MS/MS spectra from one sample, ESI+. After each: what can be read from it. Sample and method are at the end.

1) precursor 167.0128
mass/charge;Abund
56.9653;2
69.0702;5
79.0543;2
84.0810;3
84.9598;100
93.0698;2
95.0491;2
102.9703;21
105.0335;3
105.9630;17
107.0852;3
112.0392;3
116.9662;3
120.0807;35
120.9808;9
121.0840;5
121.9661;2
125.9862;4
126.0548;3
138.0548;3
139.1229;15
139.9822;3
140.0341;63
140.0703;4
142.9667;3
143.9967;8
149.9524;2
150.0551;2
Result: Probably not a sample metabolite as such: calcium adduct ion, CaC5H7N2O2+. (p = 0.86). Elutes at 40 s.

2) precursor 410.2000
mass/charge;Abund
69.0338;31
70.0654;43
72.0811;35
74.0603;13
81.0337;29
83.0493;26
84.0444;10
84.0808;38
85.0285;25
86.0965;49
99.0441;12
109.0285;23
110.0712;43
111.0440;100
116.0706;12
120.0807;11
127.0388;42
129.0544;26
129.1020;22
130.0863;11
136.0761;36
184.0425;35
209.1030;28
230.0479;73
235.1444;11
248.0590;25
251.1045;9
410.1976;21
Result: Fragments with one fitting formula: 136.0761 C8H10NO+, 120.0807 C8H10N+, 116.0706 C5H10NO2+, 86.0965 C5H12N+, 85.0285 C4H5O2+, 84.0808 C5H10N+, 84.0444 C4H6NO+, 81.0337 C5H5O+, 74.0603 C3H8NO+, 72.0811 C4H10N+, 70.0654 C4H8N+, 69.0338 C4H5O+. Elutes at 41 s.

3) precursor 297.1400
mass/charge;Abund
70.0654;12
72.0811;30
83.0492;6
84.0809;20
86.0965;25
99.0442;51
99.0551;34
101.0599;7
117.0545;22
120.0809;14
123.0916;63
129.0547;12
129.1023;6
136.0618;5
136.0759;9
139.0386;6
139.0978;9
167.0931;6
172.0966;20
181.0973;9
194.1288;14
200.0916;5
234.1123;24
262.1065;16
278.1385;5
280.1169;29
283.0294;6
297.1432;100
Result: Fragments with one fitting formula: 136.0759 C8H10NO+, 123.0916 C7H11N2+, 120.0809 C8H10N+, 117.0545 C5H9O3+, 99.0551 C4H7N2O+, 86.0965 C5H12N+, 84.0809 C5H10N+, 72.0811 C4H10N+, 70.0654 C4H8N+. Ranked ion formulas (unconfirmed): C12H22N2NaO5+ (score 0.13, explains 88%). Elutes at 42 s.

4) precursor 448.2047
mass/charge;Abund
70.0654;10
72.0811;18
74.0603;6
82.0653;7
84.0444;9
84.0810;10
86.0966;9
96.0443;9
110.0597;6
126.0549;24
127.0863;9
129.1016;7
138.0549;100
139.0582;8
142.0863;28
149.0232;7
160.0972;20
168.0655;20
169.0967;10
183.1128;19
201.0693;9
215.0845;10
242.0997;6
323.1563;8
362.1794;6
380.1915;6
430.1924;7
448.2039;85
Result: Fragments with one fitting formula: 160.0972 C7H14NO3+, 86.0966 C5H12N+, 84.0810 C5H10N+, 84.0444 C4H6NO+, 82.0653 C5H8N+, 74.0603 C3H8NO+, 72.0811 C4H10N+, 70.0654 C4H8N+. Elutes at 39 s.

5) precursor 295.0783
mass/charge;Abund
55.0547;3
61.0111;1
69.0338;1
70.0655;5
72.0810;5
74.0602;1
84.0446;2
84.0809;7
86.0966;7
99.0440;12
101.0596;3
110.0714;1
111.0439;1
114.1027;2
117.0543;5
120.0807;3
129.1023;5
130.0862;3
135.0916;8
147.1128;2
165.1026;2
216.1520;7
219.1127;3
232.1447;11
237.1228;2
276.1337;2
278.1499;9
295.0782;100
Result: Fragments with one fitting formula: 147.1128 C6H15N2O2+, 120.0807 C8H10N+, 117.0543 C5H9O3+, 86.0966 C5H12N+, 84.0809 C5H10N+, 84.0446 C4H6NO+, 74.0602 C3H8NO+, 72.0810 C4H10N+, 70.0655 C4H8N+, 69.0338 C4H5O+, 55.0547 C4H7+. Elutes at 45 s.

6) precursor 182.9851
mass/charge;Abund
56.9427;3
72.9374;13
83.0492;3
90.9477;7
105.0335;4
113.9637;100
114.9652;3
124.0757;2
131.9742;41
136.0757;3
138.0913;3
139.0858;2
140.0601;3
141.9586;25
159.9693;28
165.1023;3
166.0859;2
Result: Reads as inorganic or metal-containing ion. (p = 0.80). Elutes at 43 s.

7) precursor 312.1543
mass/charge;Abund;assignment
55.0548;3;
70.0655;5;C4H8N+
72.0811;91;C4H10N+
73.0844;4;
84.0447;2;
84.0809;6;C5H10N+
86.0966;4;
101.0234;9;C4H5O3+
105.0699;3;
110.0714;4;
113.0709;44;C5H9N2O+
114.0743;3;
122.0965;5;C8H12N+
123.0795;2;
129.1021;3;
130.0863;3;
136.0757;2;
154.0864;11;C8H12NO2+
156.0765;3;
172.0968;100;C8H14NO3+
173.1002;10;
186.0208;3;
200.0915;36;C9H14NO4+
201.0957;4;
312.1539;9;C14H22N3O5+ precursor
Result: C14H22N3O5+; most likely C14H21N3O5 as [M+H]+. No structure assigned. (p = 0.82). Elutes at 46 s.

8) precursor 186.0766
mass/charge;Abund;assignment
55.9349;11;
69.0702;35;C5H9+
70.0654;6;C4H8N+
72.0810;5;C4H10N+
84.9598;14;
86.0965;25;C5H12N+
90.9478;5;
97.0648;6;C6H9O+
105.9348;8;
111.0440;5;C6H7O2+
112.0757;8;C6H10NO+
114.0913;9;C6H12NO+
117.9797;6;
123.9454;8;
125.1073;10;
126.0913;40;
128.1069;31;
128.9507;9;
131.1178;7;
139.0755;6;
140.0705;93;C7H10NO2+
141.0740;8;
145.1335;38;
146.9610;6;
163.9402;16;
168.0655;100;C8H10NO3+
169.0688;10;
181.9507;10;
Result: C8H12NO4+; most likely C8H11NO4 as [M+H]+. No structure assigned. (p = 0.84). Elutes at 44 s.

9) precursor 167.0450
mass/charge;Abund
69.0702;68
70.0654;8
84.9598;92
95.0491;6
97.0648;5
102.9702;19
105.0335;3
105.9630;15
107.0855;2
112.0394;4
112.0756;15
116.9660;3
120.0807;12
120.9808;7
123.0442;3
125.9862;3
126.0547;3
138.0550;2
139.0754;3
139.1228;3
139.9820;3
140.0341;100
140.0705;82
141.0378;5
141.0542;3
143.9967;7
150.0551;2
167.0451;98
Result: C7H7N2O3+; most likely C7H6N2O3 as [M+H]+. No structure assigned. Much of the strong signal is not assigned to this ion. Elutes at 43 s.

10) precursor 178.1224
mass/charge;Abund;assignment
55.9349;6;
58.0656;18;C3H8N+
59.0496;4;C3H7O+
70.0654;5;C4H8N+
73.0286;3;
84.0808;4;C5H10N+
86.0601;6;C4H8NO+
88.9683;4;
91.0542;9;C7H7+
95.0854;3;C7H11+
97.0648;8;C6H9O+
105.0334;3;C7H5O+
107.9503;3;
119.0491;41;C8H7O+
120.0525;4;
125.9610;4;
128.0705;14;
128.9507;19;
135.9453;8;
137.0597;4;
141.0909;5;
146.9613;15;
149.0233;6;
153.9557;7;
155.9746;3;
158.9614;4;
161.0622;3;
178.1226;100;C11H16NO+ precursor
Result: [M]+ of C11H16NO; best candidate, uncertain: trimethyl(phenacyl)azanium, C[N+](C)(C)CC(=O)c1ccccc1. (p = 0.58). Elutes at 44 s.
Ranked candidates for C11H16NO [M]+: 58% trimethyl(phenacyl)azanium, C[N+](C)(C)CC(=O)c1ccccc1 | 42% something else

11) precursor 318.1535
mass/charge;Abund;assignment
69.0338;13;C4H5O+
70.0656;32;C4H8N+
72.0810;37;C4H10N+
75.0554;13;
84.0443;18;C4H6NO+
84.0809;46;C5H10N+
86.0965;100;C5H12N+
102.0547;19;C4H8NO2+
111.0438;17;C6H7O2+
116.0703;17;C5H10NO2+
120.0805;19;C8H10N+
124.0391;15;C6H6NO2+
127.0388;17;C6H7O3+
129.1020;13;
130.0859;13;C6H12NO2+
132.1017;18;C6H14NO2+
141.0658;45;
158.0921;16;
159.0765;27;
169.0596;12;
179.0819;26;
186.0878;24;
187.0721;23;
197.1286;15;
201.1231;15;
257.0926;22;
273.0959;27;C12H17O7+
301.1159;17;
Result: Ion formula probably C14H24NO7+. This ion alone may not settle the call. (p = 0.62). Elutes at 45 s.

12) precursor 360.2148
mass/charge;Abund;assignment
69.0701;2;
70.0655;5;C4H8N+
72.0810;33;C4H10N+
84.0444;2;
84.0809;8;C5H10N+
86.0965;100;C5H12N+
87.0997;5;
102.0548;2;
129.1021;7;C6H13N2O+
130.0500;3;
130.0866;2;
140.0681;8;
148.0603;16;C5H10NO4+
185.1647;65;C10H21N2O+
186.1682;6;
199.1811;2;
213.1597;28;C11H21N2O2+
214.1635;4;
230.0770;2;
247.1288;10;C10H19N2O5+
Result: Tentatively Leu-Val-Glu, CC(C)CC(N)C(=O)NC(C(=O)NC(CCC(=O)O)C(=O)O)C(C)C or a related isomer (C16H29N3O6, [M+H]+). Likely class: Polypeptides. (p = 0.51). Elutes at 40 s.
Ranked candidates for C16H29N3O6 [M+H]+: 8% Leu-Val-Glu, CC(C)CC(N)C(=O)NC(C(=O)NC(CCC(=O)O)C(=O)O)C(C)C | 6% Val-Leu-Glu, CC(C)CC(NC(=O)C(N)C(C)C)C(=O)NC(CCC(=O)O)C(=O)O | 86% something else

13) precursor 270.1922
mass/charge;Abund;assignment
70.0654;22;C4H8N+
72.0810;17;C4H10N+
83.0606;8;C4H7N2+
84.0809;11;C5H10N+
86.0965;6;C5H12N+
97.0761;13;C5H9N2+
112.0869;5;C5H10N3+
114.1026;100;C5H12N3+
115.1059;5;
120.0810;5;C8H10N+
122.0964;27;C8H12N+
128.1069;13;C7H14NO+
139.0864;6;C7H11N2O+
147.0915;8;C9H11N2+
148.1120;11;C10H14N+
152.1180;8;C8H14N3+
156.1133;5;C7H14N3O+
164.1181;9;C9H14N3+
170.1288;20;C8H16N3O+
179.1292;10;C9H15N4+
181.1451;12;C9H17N4+
196.1553;10;C9H18N5+
225.1374;6;
229.0819;23;
235.1552;8;C12H19N4O+
242.1976;6;C11H24N5O+
252.1819;12;C12H22N5O+
270.1923;41;C12H24N5O2+ precursor
Result: Ion formula probably C12H24N5O2+. (p = 0.53). Elutes at 45 s.

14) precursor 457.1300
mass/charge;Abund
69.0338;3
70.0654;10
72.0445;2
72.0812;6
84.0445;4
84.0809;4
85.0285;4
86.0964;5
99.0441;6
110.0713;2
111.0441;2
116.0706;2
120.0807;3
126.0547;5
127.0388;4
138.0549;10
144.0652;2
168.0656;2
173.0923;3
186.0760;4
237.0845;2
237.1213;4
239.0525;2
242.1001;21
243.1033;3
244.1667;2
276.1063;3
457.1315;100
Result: Fragments with one fitting formula: 144.0652 C6H10NO3+, 120.0807 C8H10N+, 116.0706 C5H10NO2+, 86.0964 C5H12N+, 85.0285 C4H5O2+, 84.0809 C5H10N+, 84.0445 C4H6NO+, 72.0812 C4H10N+, 72.0445 C3H6NO+, 70.0654 C4H8N+, 69.0338 C4H5O+. Ranked ion formulas (unconfirmed): C15H25N2O14+ (score 0.29, explains 96%). Elutes at 38 s.

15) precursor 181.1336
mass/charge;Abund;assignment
70.0655;1;
72.0810;1;
84.0810;2;C5H10N+
86.0963;1;C5H12N+
93.0700;1;
95.0491;1;
111.9684;4;
121.0650;1;C8H9O+
121.0760;1;
122.0600;1;
123.0440;1;
129.1020;1;
129.9786;1;
135.0804;1;C9H11O+
136.0756;5;C8H10NO+
137.1073;22;C8H13N2+
138.1111;2;
139.0865;1;C7H11N2O+
139.9636;1;
139.9821;1;
149.0301;1;
154.0497;1;
154.0862;2;
157.9738;1;
163.0753;1;
164.0705;4;
165.0550;1;
181.1335;100;C10H17N2O+ precursor
Result: Ion formula probably C10H17N2O+. (p = 0.76). Elutes at 38 s.

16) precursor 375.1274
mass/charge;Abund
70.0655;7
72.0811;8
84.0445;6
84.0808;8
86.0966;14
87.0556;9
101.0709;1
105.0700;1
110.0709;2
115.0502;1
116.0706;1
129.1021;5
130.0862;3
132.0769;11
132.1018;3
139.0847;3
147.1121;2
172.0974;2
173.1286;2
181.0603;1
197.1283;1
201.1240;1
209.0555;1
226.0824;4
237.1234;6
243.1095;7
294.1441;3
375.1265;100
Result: Fragments with one fitting formula: 172.0974 C8H14NO3+, 147.1121 C6H15N2O2+, 116.0706 C5H10NO2+, 115.0502 C4H7N2O2+, 110.0709 C5H8N3+, 105.0700 C8H9+, 101.0709 C4H9N2O+, 87.0556 C3H7N2O+, 86.0966 C5H12N+, 84.0808 C5H10N+, 84.0445 C4H6NO+, 72.0811 C4H10N+, 70.0655 C4H8N+. Elutes at 42 s.

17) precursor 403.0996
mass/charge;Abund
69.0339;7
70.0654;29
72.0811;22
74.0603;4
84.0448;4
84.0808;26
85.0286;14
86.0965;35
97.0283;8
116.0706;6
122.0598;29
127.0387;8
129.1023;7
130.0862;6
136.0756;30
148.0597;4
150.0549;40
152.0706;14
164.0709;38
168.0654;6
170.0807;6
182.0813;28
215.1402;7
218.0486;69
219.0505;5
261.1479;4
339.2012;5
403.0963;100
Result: Fragments with one fitting formula: 116.0706 C5H10NO2+, 86.0965 C5H12N+, 85.0286 C4H5O2+, 84.0808 C5H10N+, 84.0448 C4H6NO+, 74.0603 C3H8NO+, 72.0811 C4H10N+, 70.0654 C4H8N+, 69.0339 C4H5O+. Ranked ion formulas (unconfirmed): C15H19N2O11+ (score 0.12, explains 100%). Elutes at 44 s.

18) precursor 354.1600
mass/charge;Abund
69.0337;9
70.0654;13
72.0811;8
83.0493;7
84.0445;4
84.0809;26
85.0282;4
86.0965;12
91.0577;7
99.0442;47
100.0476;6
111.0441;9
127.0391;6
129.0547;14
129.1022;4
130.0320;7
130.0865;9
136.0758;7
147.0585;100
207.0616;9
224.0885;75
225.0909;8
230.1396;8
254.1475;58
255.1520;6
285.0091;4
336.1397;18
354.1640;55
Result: Fragments with one fitting formula: 130.0865 C6H12NO2+, 86.0965 C5H12N+, 84.0809 C5H10N+, 83.0493 C5H7O+, 72.0811 C4H10N+, 70.0654 C4H8N+, 69.0337 C4H5O+. Elutes at 42 s.

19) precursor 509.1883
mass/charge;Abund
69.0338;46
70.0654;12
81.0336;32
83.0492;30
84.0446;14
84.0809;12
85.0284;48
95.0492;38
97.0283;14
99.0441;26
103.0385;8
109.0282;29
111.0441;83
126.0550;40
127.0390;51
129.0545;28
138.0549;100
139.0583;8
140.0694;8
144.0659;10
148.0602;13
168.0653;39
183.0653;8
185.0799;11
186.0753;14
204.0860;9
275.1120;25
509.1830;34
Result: Fragments with one fitting formula: 144.0659 C6H10NO3+, 103.0385 C4H7O3+, 85.0284 C4H5O2+, 84.0809 C5H10N+, 84.0446 C4H6NO+, 70.0654 C4H8N+, 69.0338 C4H5O+. Elutes at 41 s.

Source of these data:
Organism: Rattus norvegicus
Instrument: Q Exactive
Material: feces
Study: ONR RatStudy
